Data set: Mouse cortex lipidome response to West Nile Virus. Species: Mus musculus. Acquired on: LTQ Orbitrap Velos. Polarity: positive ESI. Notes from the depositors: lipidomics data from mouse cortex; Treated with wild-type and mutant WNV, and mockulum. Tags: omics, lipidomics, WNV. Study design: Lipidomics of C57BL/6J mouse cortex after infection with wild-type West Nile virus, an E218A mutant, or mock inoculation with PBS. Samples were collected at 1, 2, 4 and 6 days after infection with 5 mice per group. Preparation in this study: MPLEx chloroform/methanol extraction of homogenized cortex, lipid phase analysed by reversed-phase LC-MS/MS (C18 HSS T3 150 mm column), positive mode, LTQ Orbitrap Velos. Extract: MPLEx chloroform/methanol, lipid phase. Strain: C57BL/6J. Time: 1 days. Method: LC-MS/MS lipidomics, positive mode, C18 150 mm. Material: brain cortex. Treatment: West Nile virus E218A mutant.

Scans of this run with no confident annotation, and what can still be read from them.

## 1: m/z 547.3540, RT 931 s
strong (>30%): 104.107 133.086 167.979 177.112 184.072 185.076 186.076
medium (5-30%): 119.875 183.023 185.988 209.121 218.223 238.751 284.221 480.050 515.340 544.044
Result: Small ions: 133.086 C6H13O3+, 104.107 C5H14NO+.

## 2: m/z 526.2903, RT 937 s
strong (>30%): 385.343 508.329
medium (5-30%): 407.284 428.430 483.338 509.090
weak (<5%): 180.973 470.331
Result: The ion is C27H45NO7P+. A better scan would help confirm this. Much of the strong signal is not assigned to this ion.

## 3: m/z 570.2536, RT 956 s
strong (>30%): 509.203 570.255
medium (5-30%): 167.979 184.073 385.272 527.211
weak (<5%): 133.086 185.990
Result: No confident match or formula.

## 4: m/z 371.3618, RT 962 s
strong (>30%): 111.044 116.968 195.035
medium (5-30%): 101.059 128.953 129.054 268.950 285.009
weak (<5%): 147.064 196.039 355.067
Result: Small ions: 129.054 C6H9O3+, 111.044 C6H7O2+, 101.059 C5H9O2+.

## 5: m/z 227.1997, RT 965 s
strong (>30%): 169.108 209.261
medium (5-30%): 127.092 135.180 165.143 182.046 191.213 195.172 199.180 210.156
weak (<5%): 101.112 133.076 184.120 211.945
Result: The ion is C14H27O2+. A better scan would help confirm this. Much of the strong signal is not assigned to this ion.

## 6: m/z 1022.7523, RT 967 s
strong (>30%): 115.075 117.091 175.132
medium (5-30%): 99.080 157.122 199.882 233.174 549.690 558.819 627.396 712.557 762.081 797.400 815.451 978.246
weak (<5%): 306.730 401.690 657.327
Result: [M+NH4]+ of C51H104O18; best candidate, uncertain: CC(O)COC(C)COC(C)COC(C)COC(C)COC(C)COC(C)COC(C)COC(C)COC(C)COC(C)COC(C)COC(C)COC(C)COC(C)COC(C)COC(C)CO.
Candidates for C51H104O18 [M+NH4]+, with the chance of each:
  CC(O)COC(C)COC(C)COC(C)COC(C)COC(C)COC(C)COC(C)COC(C)COC(C)COC(C)COC(C)COC(C)COC(C)COC(C)COC(C)COC(C)CO 0.57
  other 0.43
Peaks:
  712.557 = C37H78NO11+
  233.174 = C12H25O4+
  175.132 = C9H19O3+
  157.122 = C9H17O2+
  117.091 = C6H13O2+
  115.075 = C6H11O2+
  99.080 = C6H11O+

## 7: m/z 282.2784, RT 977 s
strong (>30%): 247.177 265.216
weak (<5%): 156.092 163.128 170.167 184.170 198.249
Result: The ion is C18H36NO+. A better scan would help confirm this. Much of the strong signal is not assigned to this ion.

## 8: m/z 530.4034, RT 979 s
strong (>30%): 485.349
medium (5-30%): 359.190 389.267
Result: Ion formula probably C29H56NO7+. A better scan would help confirm this.
